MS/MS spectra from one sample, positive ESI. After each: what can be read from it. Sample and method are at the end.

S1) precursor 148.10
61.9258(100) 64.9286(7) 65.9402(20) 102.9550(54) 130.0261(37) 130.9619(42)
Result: Reads as inorganic or metal-containing ion. (p = 0.80). It comes off at 884 s.

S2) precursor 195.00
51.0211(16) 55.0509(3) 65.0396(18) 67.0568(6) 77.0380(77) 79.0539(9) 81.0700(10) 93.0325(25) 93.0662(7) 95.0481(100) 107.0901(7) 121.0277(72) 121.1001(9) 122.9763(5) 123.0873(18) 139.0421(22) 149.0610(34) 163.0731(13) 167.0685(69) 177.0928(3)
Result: No confident formula. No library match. It comes off at 883 s.

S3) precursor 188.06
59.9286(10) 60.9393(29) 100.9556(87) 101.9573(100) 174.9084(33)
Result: Reads as inorganic or metal-containing ion. A better scan would help confirm this. (p = 0.78). It comes off at 881 s.

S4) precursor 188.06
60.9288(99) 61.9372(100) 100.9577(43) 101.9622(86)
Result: Reads as inorganic or metal-containing ion. A better scan would help confirm this. (p = 0.78). It comes off at 884 s.

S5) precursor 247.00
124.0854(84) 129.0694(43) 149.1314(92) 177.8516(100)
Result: Reads as inorganic or metal-containing ion. A better scan would help confirm this. (p = 0.78). It comes off at 883 s.

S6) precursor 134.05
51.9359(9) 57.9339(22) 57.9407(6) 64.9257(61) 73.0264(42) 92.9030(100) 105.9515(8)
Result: Reads as inorganic or metal-containing ion. (p = 0.80). It comes off at 884 s.

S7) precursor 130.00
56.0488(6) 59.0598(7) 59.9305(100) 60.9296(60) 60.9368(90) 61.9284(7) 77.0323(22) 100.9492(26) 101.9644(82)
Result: Reads as inorganic or metal-containing ion. (p = 0.80). It comes off at 882 s.

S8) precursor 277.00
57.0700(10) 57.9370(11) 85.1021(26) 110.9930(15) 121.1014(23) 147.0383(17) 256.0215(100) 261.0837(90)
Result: By mass alone: 57.0700 C4H9+. No confident formula. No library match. It comes off at 885 s.

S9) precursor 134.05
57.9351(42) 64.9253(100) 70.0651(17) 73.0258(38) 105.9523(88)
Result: Reads as inorganic or metal-containing ion. A better scan would help confirm this. (p = 0.78). It comes off at 881 s.

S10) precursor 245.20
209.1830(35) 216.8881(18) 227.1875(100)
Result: Reads as inorganic or metal-containing ion. A better scan would help confirm this. (p = 0.78). It comes off at 883 s.

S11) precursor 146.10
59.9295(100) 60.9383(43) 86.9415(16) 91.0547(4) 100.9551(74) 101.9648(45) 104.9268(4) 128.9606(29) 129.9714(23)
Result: Reads as inorganic or metal-containing ion. (p = 0.80). It comes off at 884 s.

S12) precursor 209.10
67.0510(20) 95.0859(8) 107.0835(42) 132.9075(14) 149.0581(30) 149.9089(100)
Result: Reads as inorganic or metal-containing ion. A better scan would help confirm this. (p = 0.78). It comes off at 885 s.

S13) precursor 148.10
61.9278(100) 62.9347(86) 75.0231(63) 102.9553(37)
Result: Reads as inorganic or metal-containing ion. A better scan would help confirm this. (p = 0.78). It comes off at 881 s.

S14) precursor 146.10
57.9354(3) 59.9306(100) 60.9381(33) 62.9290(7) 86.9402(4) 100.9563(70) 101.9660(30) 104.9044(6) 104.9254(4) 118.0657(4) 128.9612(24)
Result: Reads as inorganic or metal-containing ion. (p = 0.80). It comes off at 882 s.

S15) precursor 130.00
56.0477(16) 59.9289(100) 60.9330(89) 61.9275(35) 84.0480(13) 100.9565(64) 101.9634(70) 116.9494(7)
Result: Reads as inorganic or metal-containing ion. (p = 0.80). It comes off at 885 s.

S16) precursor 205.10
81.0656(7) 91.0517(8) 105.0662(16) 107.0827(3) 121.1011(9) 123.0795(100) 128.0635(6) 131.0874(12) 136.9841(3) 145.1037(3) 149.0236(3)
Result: By mass alone: 105.0662 C3H9N2O2+. No confident formula. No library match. It comes off at 885 s.

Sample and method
Species: Mus musculus
Instrument: ABI Sciex 5600 TripleTOF
Study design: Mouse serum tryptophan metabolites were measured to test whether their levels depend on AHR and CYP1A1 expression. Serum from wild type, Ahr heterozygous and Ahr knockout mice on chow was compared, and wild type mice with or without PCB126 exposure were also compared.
Material: serum
Treatment: none (chow diet)
Genotype: Ahr heterozygous (Ahr+/-)
Sample: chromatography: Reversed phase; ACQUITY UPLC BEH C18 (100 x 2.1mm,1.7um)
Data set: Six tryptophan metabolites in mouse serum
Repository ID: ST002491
